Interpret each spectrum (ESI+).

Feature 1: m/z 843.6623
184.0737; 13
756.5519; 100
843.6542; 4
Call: C47H92N2O8P+; most likely C47H88NO8P as [M+NH4]+. No structure assigned. Estimated probability 0.82. RT 6.0 min.
Peaks:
  m/z 184.0737 C5H15NO4P+
  m/z 756.5519 C42H79NO8P+
  m/z 843.6542 C47H92N2O8P+ precursor

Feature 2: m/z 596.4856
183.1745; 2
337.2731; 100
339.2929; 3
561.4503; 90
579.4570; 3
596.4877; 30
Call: Neutral losses: H2O + NH3 to 561.4503. Tentative formulas, best first: C35H66NO6+ (score 0.43, explains 74%). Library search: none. RT 6.0 min.

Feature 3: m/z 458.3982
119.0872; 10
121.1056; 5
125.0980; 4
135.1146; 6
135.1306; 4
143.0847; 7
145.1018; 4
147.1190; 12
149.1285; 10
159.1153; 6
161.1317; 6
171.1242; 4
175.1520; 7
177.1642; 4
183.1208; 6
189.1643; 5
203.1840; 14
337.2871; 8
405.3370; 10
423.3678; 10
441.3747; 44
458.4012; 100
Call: Ion formula C30H52NO2+; adduct and structure open. RT 6.0 min.

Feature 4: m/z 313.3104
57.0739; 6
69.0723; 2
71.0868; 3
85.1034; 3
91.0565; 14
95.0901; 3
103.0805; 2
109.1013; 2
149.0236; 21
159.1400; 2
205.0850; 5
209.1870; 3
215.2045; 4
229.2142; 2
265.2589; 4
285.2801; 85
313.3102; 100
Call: Best ion formula, uncertain: C20H41O2+. Estimated probability 0.70. RT 6.1 min.
Ranked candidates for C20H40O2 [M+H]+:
  ethyl stearate, CCCCCCCCCCCCCCCCCC(=O)OCC 0.43
  not listed 0.57
Peaks:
  m/z 285.2801 C18H37O2+
  m/z 313.3102 C20H41O2+ precursor

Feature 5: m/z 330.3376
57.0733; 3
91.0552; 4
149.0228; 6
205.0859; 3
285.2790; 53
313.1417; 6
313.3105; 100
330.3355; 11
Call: Tentatively the lipid FA 18:0 ethyl ester (C20H40O2, [M+NH4]+). Estimated probability 0.64. RT 6.1 min.
Peaks:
  m/z 285.2790 C18H37O2+
  m/z 313.3105 C20H41O2+
  m/z 330.3355 C20H44NO2+ precursor

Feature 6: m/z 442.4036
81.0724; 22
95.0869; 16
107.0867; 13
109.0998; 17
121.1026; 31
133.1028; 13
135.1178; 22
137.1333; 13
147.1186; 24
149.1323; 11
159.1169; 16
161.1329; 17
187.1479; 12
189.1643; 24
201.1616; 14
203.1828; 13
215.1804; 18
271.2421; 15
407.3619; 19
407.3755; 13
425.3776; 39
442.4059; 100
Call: Ion formula C30H52NO+; adduct and structure open. This scan alone may not settle the call. RT 6.1 min.

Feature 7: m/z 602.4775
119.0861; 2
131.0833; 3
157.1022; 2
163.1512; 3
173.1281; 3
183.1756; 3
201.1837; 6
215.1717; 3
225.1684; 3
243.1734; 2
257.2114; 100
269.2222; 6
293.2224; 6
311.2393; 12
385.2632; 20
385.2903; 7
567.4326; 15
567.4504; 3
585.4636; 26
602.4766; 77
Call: Best ion formula, uncertain: C37H64NO5+. RT 6.2 min.
Peaks:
  m/z 257.2114 C15H29O3+
  m/z 385.2632 C24H35NO3+•
  m/z 602.4766 C37H64NO5+ precursor

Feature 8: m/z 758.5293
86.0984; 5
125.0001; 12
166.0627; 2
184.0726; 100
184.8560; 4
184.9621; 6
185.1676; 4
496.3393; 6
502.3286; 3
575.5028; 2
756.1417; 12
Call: Tentative formulas, best first: C39H78NNaO9P+ (score 0.16, explains 72%). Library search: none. RT 6.3 min.

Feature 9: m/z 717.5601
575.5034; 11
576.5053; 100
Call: Ion formula C40H79NO7P+; adduct and structure open. What was isolated is the M+1 isotope of that ion. Estimated probability 0.97. RT 6.5 min.

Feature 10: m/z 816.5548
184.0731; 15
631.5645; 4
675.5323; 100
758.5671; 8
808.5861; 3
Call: Best ion formula, uncertain: C47H79NO8P+. RT 6.6 min.

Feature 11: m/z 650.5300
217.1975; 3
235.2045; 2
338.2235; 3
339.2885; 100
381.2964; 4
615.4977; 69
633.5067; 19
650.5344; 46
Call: Neutral losses: NH3 to 633.5067. Tentative formulas, best first: C34H72N3O8+ (score 0.69, explains 85%). The first would be C34H68N2O8 as [M+NH4]+. If C34H72N3O8+: assigned ions: 633.5067 C34H69N2O8+, 615.4977 C34H67N2O7+, 339.2885 C21H39O3+. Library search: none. RT 6.9 min.

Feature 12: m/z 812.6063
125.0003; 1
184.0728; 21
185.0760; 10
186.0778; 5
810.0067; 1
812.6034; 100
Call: Probably PC 38:4, C46H84NO8P, as [M+H]+. What was isolated is the M+2 isotope of that ion. Estimated probability 0.85. RT 6.9 min.

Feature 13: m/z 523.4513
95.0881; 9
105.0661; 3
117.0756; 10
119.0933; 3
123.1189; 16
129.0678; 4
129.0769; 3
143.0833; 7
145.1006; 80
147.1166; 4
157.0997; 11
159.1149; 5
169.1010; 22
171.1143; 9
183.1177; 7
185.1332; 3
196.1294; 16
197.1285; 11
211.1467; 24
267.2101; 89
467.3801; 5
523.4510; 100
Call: Tentative formulas, best first: C36H59O2+ (score 0.68, explains 41%). If C36H59O2+: fragments: 267.2101 C20H27+, 183.1177 C14H15+, 169.1010 C13H13+, 147.1166 C11H15+, 145.1006 C11H13+. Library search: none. RT 7.2 min.

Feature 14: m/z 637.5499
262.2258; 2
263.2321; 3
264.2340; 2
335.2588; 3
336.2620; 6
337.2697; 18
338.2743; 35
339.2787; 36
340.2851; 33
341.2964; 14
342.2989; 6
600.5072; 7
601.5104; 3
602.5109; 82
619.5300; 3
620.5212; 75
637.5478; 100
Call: Best ion formula, uncertain: C38H73N2O5+. RT 7.3 min.

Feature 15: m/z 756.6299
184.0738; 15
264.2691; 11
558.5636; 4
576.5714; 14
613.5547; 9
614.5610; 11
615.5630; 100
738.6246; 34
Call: Ion formula C44H86NO8+; adduct and structure open. RT 7.4 min.

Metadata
Species: Mus musculus
Method: positive mode
Material: liver tissue (pooled)
Genotype: Bmal1 knockdown (shBmal1 adenovirus)
Treatment: 5% ethanol diet, 10 days
Dataset: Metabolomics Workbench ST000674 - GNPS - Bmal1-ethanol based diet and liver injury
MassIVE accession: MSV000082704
